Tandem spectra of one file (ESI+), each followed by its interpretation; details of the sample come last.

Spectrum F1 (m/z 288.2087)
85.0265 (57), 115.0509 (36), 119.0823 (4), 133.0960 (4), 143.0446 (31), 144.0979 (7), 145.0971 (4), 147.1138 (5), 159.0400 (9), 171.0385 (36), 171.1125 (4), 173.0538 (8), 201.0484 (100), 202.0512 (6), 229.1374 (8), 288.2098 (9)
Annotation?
No formula scored well. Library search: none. Observed at 250 s.

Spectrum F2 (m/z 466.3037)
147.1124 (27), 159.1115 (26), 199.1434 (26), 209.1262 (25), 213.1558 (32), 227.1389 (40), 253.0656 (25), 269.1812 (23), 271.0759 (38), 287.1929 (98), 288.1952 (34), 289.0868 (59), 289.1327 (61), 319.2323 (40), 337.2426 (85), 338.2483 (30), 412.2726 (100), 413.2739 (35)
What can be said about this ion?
Losses from the precursor: 3 H2O to 412.2726. No formula scored well. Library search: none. Observed at 254 s.

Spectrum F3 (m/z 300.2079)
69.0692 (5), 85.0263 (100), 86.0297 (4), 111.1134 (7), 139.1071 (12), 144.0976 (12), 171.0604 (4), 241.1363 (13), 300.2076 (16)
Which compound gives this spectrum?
Losses from the precursor: C3H9N to 241.1363. Formula candidates: C18H26N3O+ (score 0.21, explains 44%). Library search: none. Observed at 240 s.

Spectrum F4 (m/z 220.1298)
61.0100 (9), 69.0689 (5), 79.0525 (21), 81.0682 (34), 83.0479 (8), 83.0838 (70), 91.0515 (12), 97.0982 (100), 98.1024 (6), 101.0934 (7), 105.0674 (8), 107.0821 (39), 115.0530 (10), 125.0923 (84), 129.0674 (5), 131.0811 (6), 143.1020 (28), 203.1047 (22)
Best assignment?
Losses from the precursor: NH3 to 203.1047. Fragments with one fitting formula: 83.0838 C6H11+, 69.0689 C5H9+. No formula scored well. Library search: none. Observed at 212 s.

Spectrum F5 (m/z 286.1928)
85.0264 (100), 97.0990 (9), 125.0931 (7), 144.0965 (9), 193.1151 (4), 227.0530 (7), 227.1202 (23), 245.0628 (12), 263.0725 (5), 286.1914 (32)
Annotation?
Losses from the precursor: C3H9N to 227.1202. Formula candidates: C17H24N3O+ (score 0.15, explains 37%). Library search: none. Observed at 213 s.

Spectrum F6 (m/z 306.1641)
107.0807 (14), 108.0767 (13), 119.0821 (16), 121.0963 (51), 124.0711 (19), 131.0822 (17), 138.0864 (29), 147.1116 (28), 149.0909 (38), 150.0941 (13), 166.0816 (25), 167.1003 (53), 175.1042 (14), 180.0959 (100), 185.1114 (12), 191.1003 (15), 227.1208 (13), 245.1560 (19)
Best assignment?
Fragments with one fitting formula: 149.0909 C5H13N2O3+, 147.1116 C6H15N2O2+. No formula scored well. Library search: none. Observed at 222 s.

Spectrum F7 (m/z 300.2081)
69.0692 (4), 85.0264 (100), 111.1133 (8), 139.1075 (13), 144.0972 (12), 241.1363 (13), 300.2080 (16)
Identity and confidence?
Losses from the precursor: C3H9N to 241.1363. Formula candidates: C18H26N3O+ (score 0.20, explains 45%). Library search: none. Observed at 238 s.

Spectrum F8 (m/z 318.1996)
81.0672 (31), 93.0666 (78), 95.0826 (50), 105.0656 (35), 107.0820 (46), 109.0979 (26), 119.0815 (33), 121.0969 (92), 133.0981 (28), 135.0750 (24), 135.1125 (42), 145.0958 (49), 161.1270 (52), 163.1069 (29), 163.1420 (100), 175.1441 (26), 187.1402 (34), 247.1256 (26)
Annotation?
Fragments with one fitting formula: 145.0958 C6H13N2O2+. No formula scored well. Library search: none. Observed at 244 s.

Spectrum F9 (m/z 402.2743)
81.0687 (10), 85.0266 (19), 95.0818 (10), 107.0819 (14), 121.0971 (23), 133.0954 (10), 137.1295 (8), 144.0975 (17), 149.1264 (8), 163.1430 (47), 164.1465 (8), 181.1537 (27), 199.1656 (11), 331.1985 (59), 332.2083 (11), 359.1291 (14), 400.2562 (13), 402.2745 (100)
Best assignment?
Fragments with one fitting formula: 133.0954 C5H13N2O2+. No formula scored well. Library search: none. Observed at 251 s.

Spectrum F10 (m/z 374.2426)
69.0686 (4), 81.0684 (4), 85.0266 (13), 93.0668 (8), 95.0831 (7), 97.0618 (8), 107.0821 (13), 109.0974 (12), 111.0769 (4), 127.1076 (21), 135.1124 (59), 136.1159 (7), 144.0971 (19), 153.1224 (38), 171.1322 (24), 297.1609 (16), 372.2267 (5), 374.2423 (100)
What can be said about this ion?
Fragments with one fitting formula: 69.0686 C5H9+. No formula scored well. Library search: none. Observed at 225 s.

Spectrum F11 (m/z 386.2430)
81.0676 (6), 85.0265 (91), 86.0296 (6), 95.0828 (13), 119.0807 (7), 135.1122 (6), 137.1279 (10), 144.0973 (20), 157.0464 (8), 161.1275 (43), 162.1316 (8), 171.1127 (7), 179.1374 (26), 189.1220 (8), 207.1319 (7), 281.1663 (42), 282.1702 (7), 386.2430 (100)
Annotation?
No formula scored well. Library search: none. Observed at 252 s.

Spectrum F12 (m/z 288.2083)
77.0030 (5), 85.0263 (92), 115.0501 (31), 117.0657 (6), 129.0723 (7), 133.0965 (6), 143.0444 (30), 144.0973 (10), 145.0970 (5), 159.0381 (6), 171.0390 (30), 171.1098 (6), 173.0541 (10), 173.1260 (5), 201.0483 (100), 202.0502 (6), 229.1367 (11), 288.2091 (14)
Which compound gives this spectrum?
Losses from the precursor: C3H9N to 229.1367. No formula scored well. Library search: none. Observed at 248 s.

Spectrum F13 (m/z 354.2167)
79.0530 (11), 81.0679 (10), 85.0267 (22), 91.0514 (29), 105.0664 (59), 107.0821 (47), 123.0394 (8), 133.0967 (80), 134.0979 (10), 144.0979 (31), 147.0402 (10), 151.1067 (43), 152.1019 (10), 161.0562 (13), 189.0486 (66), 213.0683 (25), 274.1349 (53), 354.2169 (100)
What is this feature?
Best ion formula, uncertain: C15H32NO8+. The call may need more than this one scan. Much of the strong signal is not assigned to this ion. Observed at 243 s.

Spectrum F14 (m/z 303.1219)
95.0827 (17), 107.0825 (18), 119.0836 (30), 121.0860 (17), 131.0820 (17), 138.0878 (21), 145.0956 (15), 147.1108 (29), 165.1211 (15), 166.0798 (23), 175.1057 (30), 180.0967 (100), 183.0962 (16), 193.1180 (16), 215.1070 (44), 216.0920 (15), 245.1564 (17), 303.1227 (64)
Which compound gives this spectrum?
Fragments with one fitting formula: 145.0956 C6H13N2O2+. No formula scored well. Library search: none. Observed at 218 s.

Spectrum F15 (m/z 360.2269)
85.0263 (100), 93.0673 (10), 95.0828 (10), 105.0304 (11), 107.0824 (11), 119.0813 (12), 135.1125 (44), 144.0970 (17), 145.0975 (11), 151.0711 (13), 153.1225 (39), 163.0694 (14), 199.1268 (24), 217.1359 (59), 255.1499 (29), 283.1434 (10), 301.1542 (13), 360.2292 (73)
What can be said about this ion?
Losses from the precursor: C3H9N to 301.1542. No formula scored well. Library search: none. Observed at 226 s.

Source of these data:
Sample origin: Homo sapiens
Instrument: impact
Preparation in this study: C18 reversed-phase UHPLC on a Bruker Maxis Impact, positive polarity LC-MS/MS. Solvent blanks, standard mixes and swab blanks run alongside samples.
Sample: clinical group: non-type 1 diabetes; material: Urine; method: C18 RP-UHPLC, positive mode, Bruker Maxis Impact
Dataset: SEED - Disease-associated microbial species, for disease diagnosis and preventionof Type I diabetes
